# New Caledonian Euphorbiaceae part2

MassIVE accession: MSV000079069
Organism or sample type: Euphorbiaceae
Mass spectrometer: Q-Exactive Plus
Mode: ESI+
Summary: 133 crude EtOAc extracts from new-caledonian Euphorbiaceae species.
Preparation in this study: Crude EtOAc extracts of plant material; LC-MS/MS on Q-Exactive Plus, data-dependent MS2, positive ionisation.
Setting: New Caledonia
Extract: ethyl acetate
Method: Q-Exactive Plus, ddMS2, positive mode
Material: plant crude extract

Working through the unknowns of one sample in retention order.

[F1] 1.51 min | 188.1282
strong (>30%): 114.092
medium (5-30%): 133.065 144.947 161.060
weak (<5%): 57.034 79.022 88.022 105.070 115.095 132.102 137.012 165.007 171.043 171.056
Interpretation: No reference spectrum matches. Formula: undetermined. Low-mass fragments fit 114.092 C6H12NO+.

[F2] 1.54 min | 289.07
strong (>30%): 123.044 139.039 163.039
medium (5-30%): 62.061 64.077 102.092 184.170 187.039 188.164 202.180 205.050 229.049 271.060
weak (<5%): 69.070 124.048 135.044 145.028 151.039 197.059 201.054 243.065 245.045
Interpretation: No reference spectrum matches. Formula: undetermined. Low-mass fragments fit 139.039 C7H7O3+, 123.044 C7H7O2+, 102.092 C5H12NO+, 62.061 C2H8NO+.

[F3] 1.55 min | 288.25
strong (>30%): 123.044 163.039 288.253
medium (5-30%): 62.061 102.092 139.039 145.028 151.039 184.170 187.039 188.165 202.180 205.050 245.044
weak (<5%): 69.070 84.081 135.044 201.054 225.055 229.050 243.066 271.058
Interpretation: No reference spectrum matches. Formula: undetermined.

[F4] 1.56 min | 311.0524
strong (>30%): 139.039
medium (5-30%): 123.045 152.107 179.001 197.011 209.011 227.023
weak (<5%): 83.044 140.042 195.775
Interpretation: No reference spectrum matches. Formula: undetermined. Low-mass fragments fit 139.039 C7H7O3+, 123.045 C7H7O2+.

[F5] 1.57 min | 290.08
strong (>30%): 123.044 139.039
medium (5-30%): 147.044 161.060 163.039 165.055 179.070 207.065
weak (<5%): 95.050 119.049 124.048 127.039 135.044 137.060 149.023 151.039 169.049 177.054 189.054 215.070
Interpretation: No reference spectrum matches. Formula: undetermined. Low-mass fragments fit 139.039 C7H7O3+, 123.044 C7H7O2+.

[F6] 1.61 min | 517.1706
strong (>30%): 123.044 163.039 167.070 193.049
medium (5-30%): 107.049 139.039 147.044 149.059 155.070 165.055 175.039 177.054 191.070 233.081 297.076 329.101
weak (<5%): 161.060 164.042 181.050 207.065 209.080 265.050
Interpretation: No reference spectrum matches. Formula: undetermined. Low-mass fragments fit 139.039 C7H7O3+, 123.044 C7H7O2+, 107.049 C7H7O+.

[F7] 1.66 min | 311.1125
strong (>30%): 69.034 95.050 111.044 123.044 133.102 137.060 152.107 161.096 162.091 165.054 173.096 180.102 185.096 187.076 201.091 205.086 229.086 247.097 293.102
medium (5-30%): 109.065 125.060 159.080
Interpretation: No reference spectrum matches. Formula: undetermined. Low-mass fragments fit 152.107 C9H14NO+, 133.102 C10H13+, 125.060 C7H9O2+, 123.044 C7H7O2+, 111.044 C6H7O2+, 109.065 C7H9O+, 95.050 C6H7O+, 69.034 C4H5O+.

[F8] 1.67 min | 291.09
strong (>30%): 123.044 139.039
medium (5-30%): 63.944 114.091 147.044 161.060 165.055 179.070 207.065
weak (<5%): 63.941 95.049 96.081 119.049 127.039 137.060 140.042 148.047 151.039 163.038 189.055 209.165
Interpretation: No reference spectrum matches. Formula: undetermined. Low-mass fragments fit 139.039 C7H7O3+, 123.044 C7H7O2+.
